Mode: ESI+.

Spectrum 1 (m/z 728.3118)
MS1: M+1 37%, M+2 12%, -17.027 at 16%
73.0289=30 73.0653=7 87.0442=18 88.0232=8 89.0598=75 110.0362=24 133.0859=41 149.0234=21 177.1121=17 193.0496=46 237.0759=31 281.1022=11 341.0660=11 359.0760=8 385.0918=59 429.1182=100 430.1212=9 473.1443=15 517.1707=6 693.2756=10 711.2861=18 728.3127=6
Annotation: Ion C34H50NO16+, likely [M+NH4]+ of C34H46O16; structure open. (p = 0.85). Elutes at 11.7 min. Collision energy 30.
Candidates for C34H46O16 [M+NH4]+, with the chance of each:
O=C(OCCOCCOCCOCCO)c1ccc(C(=O)OCCOC(=O)c2ccc(C(=O)OCCOCCOCCOCCO)cc2)cc1 (in silico), p=0.12
O=C(OCCOCCOCCOCCO)c1cccc(C(=O)OCCOC(=O)c2cccc(C(=O)OCCOCCOCCOCCO)c2)c1 (in silico), p=0.03
something else, p=0.85

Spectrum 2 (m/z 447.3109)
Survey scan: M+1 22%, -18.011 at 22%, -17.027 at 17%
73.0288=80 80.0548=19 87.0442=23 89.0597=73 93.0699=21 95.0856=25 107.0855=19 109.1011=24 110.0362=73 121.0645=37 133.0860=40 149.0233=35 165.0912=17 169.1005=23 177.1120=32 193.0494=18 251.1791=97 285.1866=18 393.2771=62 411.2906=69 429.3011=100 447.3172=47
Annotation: Fragment formulas: 429.3011 C27H41O4+, 73.0288 C3H5O2+. [M+H]+ of C27H42O5; best candidate, uncertain: CC(CCC(=O)O)C1CCC2(C)C3C(=O)CC4C(C)(C)C(O)CCC4(C)C3C(=O)CC12C. (p = 0.50). Elutes at 11.8 min. Collision energy 30.
Candidates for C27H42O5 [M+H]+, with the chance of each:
CC(CCC(=O)O)C1CCC2(C)C3C(=O)CC4C(C)(C)C(O)CCC4(C)C3C(=O)CC12C, p=0.50
something else, p=0.50

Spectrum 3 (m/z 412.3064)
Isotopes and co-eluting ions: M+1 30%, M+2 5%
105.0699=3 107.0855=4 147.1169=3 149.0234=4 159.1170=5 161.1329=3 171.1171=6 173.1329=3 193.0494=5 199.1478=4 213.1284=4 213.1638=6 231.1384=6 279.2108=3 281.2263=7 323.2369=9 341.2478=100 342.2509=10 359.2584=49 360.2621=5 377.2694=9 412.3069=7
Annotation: Fragment formulas: 377.2694 C23H37O4+, 359.2584 C23H35O3+, 341.2478 C23H33O2+, 323.2369 C23H31O+, 281.2263 C21H29+, 213.1638 C16H21+. [M+NH4]+ of C23H38O5; best candidate, uncertain: Norcholic acid, CC(CC(=O)O)C1CCC2C3C(O)CC4CC(O)CCC4(C)C3CC(O)C12C. Class: Steroids and steroid derivatives. (p = 0.53). Elutes at 11.7 min. Collision energy 30.
Candidates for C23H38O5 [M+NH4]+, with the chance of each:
Norcholic acid, CC(CC(=O)O)C1CCC2C3C(O)CC4CC(O)CCC4(C)C3CC(O)C12C, p=0.53
CC(CCC(=O)O)C1CCC2C1C(O)CC1C2C(O)CC2CC(O)CCC21C, p=0.08
CC(CCC(=O)O)C1CCC2C3C(O)CC4CC(O)CCC4C3CC(O)C12C, p=0.05
Noravicholic acid, CC(CC(=O)O)C1C(O)CC2C3C(O)CC4CC(O)CCC4(C)C3CCC21C, p=0.04
CC(CCC(=O)O)C1C(O)CC2C1CCC1C2C(O)CC2CC(O)CCC21C, p=0.04
something else, p=0.26

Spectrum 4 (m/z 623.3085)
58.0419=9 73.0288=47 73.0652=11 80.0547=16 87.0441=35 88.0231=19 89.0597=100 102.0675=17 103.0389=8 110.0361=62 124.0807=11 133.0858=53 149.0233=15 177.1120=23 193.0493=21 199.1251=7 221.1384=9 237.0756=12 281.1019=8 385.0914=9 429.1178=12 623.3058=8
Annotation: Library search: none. Formula: undetermined. By mass alone: 133.0858 C6H13O3+, 89.0597 C4H9O2+, 73.0288 C3H5O2+. Often a marker: 133.0858 (polyethylene glycol unit), 89.0597 (polyethylene glycol unit); isomers are possible. The spectrum may be mixed. Elutes at 11.7 min. Collision energy 30.

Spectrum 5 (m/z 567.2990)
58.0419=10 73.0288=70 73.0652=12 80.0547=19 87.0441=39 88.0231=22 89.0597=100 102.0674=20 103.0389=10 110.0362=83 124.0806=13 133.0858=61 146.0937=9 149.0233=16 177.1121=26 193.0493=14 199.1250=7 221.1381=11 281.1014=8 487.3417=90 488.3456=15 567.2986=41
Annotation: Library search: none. Ranked ion formulas (unconfirmed): C30H47O8S+ (score 0.44, explains 84%). Losses from the precursor: SO3 to 487.3417. By mass alone: 133.0858 C6H13O3+, 89.0597 C4H9O2+, 73.0288 C3H5O2+. Often a marker: 133.0858 (polyethylene glycol unit), 89.0597 (polyethylene glycol unit); isomers are possible. The spectrum may be mixed. Elutes at 11.8 min. Collision energy 30.

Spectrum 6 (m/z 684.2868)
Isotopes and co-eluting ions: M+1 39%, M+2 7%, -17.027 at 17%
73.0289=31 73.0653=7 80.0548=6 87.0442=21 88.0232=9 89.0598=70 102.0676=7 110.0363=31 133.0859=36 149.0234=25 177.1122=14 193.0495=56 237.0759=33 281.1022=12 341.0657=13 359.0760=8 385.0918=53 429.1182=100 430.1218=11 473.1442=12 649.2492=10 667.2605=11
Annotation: Peaks explained: 193.0495 C10H9O4+, 133.0859 C6H13O3+, 89.0598 C4H9O2+. Ion formula probably C32H46NO15+. (p = 0.68). Elutes at 11.7 min. Collision energy 30.

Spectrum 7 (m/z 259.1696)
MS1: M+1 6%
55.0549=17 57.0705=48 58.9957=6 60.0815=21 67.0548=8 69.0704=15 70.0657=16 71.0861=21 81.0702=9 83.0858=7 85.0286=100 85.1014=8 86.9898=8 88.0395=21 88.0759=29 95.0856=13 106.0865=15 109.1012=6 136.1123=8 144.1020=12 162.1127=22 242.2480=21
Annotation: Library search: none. Formula: undetermined. By mass alone: 85.0286 C4H5O2+, 71.0861 C5H11+, 57.0705 C4H9+. Often a marker: 85.0286 (the acylcarnitine marker); isomers are possible. Elutes at 11.7 min. Collision energy 30.

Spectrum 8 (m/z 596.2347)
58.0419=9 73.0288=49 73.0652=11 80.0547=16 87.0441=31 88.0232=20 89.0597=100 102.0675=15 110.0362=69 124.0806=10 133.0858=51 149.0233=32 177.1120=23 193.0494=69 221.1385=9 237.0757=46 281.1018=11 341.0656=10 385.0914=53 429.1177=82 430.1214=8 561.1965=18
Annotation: Ion formula probably C28H38NO13+. (p = 0.50) The spectrum may be mixed. Elutes at 11.6 min. Collision energy 30.

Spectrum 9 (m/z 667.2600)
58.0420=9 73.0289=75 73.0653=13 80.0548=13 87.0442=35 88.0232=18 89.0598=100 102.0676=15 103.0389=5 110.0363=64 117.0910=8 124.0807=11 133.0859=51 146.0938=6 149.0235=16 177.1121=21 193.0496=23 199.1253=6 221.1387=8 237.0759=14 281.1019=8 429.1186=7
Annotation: Assigned ions: 133.0859 C6H13O3+, 89.0598 C4H9O2+, 87.0442 C4H7O2+, 73.0289 C3H5O2+. Ion formula probably C32H43O15+. (p = 0.52) The spectrum may be mixed. Elutes at 11.7 min. Collision energy 30.

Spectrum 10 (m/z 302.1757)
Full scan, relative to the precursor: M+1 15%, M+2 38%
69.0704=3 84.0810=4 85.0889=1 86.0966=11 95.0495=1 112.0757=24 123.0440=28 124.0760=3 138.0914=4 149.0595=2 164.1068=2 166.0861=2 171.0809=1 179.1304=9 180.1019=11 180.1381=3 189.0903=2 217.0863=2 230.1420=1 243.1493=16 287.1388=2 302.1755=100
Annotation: Ion C18H24NO3+, likely [M+H]+ of C18H23NO3; structure open. (p = 0.84). Elutes at 11.6 min. Collision energy 30.
Candidates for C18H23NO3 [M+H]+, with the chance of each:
O=C(C=CC=CCCc1ccc(O)c(O)c1)N1CCCCC1 (in silico), p=0.17
something else, p=0.83

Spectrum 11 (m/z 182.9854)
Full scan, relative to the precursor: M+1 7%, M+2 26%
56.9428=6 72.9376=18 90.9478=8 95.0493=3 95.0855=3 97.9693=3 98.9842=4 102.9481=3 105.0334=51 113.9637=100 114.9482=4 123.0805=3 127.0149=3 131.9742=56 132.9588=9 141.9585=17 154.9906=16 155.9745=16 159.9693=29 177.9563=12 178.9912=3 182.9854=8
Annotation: Reads as inorganic or metal-containing ion. (p = 0.80). Elutes at 11.7 min. Collision energy 30.

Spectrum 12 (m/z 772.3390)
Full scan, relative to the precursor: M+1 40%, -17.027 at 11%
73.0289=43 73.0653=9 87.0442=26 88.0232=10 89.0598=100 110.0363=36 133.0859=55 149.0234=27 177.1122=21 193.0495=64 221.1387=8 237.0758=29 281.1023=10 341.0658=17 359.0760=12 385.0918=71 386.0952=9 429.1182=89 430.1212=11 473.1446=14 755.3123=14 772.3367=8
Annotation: Main product ions: 385.0918 C20H17O8+, 237.0758 C12H13O5+, 193.0495 C10H9O4+, 133.0859 C6H13O3+, 89.0598 C4H9O2+, 73.0289 C3H5O2+. Ion C36H54NO17+, likely [M+NH4]+ of C36H50O17; structure open. (p = 0.77). Elutes at 11.7 min. Collision energy 30.

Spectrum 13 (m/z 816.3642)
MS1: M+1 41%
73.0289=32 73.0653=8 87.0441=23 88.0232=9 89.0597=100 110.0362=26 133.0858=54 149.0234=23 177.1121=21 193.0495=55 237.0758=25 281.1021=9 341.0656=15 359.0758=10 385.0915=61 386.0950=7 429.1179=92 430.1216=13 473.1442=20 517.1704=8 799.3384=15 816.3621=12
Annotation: Ion C38H58NO18+, likely [M+NH4]+ of C38H54O18; structure open. (p = 0.77). Elutes at 11.8 min. Collision energy 30.

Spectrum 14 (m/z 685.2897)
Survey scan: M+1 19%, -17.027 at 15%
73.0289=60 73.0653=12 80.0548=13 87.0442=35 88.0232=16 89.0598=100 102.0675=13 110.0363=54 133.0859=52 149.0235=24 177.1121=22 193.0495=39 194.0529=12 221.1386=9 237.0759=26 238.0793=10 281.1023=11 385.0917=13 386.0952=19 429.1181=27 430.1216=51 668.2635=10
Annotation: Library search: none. Formula: undetermined. Losses from the precursor: NH3 to 668.2635. By mass alone: 133.0859 C6H13O3+, 89.0598 C4H9O2+, 73.0289 C3H5O2+. Often a marker: 133.0859 (polyethylene glycol unit), 89.0598 (polyethylene glycol unit); isomers are possible. Elutes at 11.7 min. Collision energy 30.

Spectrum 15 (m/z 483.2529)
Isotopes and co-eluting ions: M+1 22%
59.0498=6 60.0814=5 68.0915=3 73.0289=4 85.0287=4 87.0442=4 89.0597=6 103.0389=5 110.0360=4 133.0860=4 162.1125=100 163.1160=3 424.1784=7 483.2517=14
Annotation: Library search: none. Formula: undetermined. By mass alone: 162.1125 C7H16NO3+, 89.0597 C4H9O2+, 59.0498 C3H7O+. Elutes at 11.8 min. Collision energy 30.

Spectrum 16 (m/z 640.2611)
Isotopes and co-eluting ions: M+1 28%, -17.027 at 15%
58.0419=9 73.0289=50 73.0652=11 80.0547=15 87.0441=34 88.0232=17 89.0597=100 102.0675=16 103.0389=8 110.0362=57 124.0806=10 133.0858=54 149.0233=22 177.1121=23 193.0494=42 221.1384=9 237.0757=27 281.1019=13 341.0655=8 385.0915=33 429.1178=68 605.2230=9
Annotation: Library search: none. Formula: undetermined. By mass alone: 133.0858 C6H13O3+, 89.0597 C4H9O2+, 73.0289 C3H5O2+. Often a marker: 133.0858 (polyethylene glycol unit), 89.0597 (polyethylene glycol unit); isomers are possible. Elutes at 11.7 min. Collision energy 30.

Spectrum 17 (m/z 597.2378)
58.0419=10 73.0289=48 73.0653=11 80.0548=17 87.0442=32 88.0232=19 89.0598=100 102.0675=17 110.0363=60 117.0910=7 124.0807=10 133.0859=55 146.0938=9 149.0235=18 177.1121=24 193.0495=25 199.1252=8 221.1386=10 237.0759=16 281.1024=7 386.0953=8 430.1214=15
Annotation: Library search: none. Formula: undetermined. By mass alone: 133.0859 C6H13O3+, 89.0598 C4H9O2+, 73.0289 C3H5O2+. Often a marker: 133.0859 (polyethylene glycol unit), 89.0598 (polyethylene glycol unit); isomers are possible. The spectrum may be mixed. Elutes at 11.6 min. Collision energy 30.

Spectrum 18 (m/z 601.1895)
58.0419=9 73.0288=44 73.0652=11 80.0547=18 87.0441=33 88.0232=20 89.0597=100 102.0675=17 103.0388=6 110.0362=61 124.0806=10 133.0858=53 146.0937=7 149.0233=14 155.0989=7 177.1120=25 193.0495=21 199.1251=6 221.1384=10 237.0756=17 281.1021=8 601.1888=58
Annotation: Ion formula probably C28H34NaO13+. This ion alone may not settle the call. (p = 0.66) The spectrum may be mixed. Elutes at 11.6 min. Collision energy 30.

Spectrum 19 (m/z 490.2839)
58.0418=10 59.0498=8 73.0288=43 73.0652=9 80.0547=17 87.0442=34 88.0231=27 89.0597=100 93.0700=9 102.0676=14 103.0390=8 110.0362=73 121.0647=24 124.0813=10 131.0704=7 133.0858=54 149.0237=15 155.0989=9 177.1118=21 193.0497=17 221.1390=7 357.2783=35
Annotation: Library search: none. Ranked ion formulas (unconfirmed): C24H46NO5P2+ (score 0.23, explains 87%). By mass alone: 133.0858 C6H13O3+, 89.0597 C4H9O2+, 73.0288 C3H5O2+. Often a marker: 133.0858 (polyethylene glycol unit), 89.0597 (polyethylene glycol unit); isomers are possible. The spectrum may be mixed. Elutes at 11.7 min. Collision energy 30.

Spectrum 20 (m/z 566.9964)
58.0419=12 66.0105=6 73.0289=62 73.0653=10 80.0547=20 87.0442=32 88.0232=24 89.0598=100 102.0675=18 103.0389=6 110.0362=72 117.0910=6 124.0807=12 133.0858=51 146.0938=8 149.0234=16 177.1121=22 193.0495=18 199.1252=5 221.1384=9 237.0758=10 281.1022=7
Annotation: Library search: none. Formula: undetermined. By mass alone: 133.0858 C6H13O3+, 89.0598 C4H9O2+, 73.0289 C3H5O2+. Often a marker: 133.0858 (polyethylene glycol unit), 89.0598 (polyethylene glycol unit); isomers are possible. The spectrum may be mixed. Elutes at 11.7 min. Collision energy 30.

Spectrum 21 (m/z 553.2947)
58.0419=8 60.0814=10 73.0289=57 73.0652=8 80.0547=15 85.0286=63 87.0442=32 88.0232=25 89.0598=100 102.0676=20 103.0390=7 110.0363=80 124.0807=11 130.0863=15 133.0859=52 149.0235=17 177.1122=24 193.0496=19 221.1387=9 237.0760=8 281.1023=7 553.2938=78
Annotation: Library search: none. Formula: undetermined. By mass alone: 89.0598 C4H9O2+, 85.0286 C4H5O2+, 73.0289 C3H5O2+. Often a marker: 89.0598 (polyethylene glycol unit), 85.0286 (the acylcarnitine marker); isomers are possible. The spectrum may be mixed. Elutes at 11.6 min. Collision energy 30.

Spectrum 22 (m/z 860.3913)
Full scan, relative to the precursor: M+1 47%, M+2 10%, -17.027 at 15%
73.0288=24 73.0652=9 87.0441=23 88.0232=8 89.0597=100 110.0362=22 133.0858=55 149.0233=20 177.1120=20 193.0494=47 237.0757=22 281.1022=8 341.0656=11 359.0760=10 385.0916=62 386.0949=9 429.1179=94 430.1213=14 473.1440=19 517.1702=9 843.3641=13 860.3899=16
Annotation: Ion C40H62NO19+, likely [M+NH4]+ of C40H58O19; structure open. (p = 0.75). Elutes at 11.8 min. Collision energy 30.

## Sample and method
Acquired on: Thermo Scientific Q Exactive Plus
